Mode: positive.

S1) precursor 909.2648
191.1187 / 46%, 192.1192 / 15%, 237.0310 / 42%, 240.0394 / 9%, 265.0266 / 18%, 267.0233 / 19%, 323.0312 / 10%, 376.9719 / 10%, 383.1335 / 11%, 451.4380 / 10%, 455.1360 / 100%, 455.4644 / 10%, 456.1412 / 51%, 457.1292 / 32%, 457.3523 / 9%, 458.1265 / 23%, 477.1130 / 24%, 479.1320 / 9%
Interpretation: Likely formula C24H23ClN2O5 ([2M+H]+, ion C48H47Cl2N4O10+). Another ion of the same compound would help confirm this. RT 4.3 min.

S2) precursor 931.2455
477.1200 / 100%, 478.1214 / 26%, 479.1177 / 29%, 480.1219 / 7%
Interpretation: Tentatively COc1cc2oc(=O)c(CC(=O)N3CC4CC(C3)c3cccc(=O)n3C4)c(C)c2cc1Cl (C24H23ClN2O5, [2M+Na]+). Another ion of the same compound would help confirm this. RT 4.3 min.

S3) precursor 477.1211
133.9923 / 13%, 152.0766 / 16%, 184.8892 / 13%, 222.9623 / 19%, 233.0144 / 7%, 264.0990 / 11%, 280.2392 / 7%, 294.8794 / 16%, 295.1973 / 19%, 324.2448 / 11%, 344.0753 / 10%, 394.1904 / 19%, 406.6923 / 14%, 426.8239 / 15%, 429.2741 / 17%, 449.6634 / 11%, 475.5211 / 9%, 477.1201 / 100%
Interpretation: Composition C24H23ClN2NaO5+; not identified further. Another ion of the same compound would help confirm this. RT 4.2 min.

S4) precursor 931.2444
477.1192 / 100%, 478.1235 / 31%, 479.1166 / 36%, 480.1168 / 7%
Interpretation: Tentatively COc1cc2oc(=O)c(CC(=O)N3CC4CC(C3)c3cccc(=O)n3C4)c(C)c2cc1Cl (C24H23ClN2O5, [2M+Na]+). Another ion of the same compound would help confirm this. RT 4.3 min.

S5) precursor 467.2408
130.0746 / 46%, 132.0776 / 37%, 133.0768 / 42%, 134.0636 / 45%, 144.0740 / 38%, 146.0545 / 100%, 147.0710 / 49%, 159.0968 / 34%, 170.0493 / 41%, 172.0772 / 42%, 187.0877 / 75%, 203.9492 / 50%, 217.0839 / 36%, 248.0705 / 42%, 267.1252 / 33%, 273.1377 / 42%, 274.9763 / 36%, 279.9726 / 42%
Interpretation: Best ion formula, uncertain: C29H31N4O2+. A better scan would help confirm this. Some main peaks are unassigned, so the spectrum may be mixed. RT 4.3 min.

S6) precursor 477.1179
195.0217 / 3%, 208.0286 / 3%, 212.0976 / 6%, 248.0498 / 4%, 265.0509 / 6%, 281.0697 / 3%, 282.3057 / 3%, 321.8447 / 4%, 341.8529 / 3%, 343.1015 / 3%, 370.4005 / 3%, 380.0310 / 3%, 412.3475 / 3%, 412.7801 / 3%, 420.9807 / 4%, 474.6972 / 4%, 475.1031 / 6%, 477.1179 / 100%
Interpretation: Composition C24H23ClN2NaO5+; not identified further. Another ion of the same compound would help confirm this. RT 4.3 min.

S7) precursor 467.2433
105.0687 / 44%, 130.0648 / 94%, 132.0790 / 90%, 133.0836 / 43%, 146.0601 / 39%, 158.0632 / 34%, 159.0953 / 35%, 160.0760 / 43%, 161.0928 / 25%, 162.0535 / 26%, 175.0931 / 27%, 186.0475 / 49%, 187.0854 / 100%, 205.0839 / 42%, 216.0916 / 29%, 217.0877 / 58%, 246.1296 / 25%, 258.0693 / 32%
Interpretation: Likely formula C29H30N4O2 ([M+H]+, ion C29H31N4O2+). RT 4.3 min.
Ranked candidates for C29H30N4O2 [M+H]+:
  0.20 CC(NC(=O)C(Cc1c[nH]c2ccccc12)NC(=O)C1Cc2ccccc2CN1)c1ccccc1
  0.14 Cc1ccc(CNC(=O)C(Cc2c[nH]c3ccccc23)NC(=O)C2Cc3ccccc3CN2)cc1
  0.12 CCc1ccc(NC(=O)C(Cc2c[nH]c3ccccc23)NC(=O)C2Cc3ccccc3CN2)cc1
  0.06 Cc1ccc(NC(=O)C(Cc2c[nH]c3ccccc23)NC(=O)C2Cc3ccccc3CN2)cc1C
  0.05 Cc1cc(C)cc(NC(=O)C(Cc2c[nH]c3ccccc23)NC(=O)C2Cc3ccccc3CN2)c1
  0.43 not listed
Peaks:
  105.0687 C8H9+
  130.0648 C9H8N+
  132.0790 C4H10N3O2+
  146.0601 C9H8NO+
  160.0760 C10H10NO+
  187.0854 C11H11N2O+
  246.1296 C18H16N+

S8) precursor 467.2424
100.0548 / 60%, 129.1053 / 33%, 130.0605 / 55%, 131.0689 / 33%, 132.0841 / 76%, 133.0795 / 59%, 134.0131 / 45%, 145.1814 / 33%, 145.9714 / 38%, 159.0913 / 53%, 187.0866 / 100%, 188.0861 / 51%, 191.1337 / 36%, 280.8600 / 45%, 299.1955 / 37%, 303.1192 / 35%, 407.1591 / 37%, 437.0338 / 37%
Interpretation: Likely formula C29H30N4O2 ([M+H]+, ion C29H31N4O2+). Some main peaks are unassigned, so the spectrum may be mixed. RT 4.2 min.

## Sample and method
Instrument: maXis
Sample: material: natural product library compound MLS001140934; run type: standard; method: Bruker maXis qTOF, positive ESI, C18 reversed phase LC-MS/MS
Data set: NIH Natural Products Library
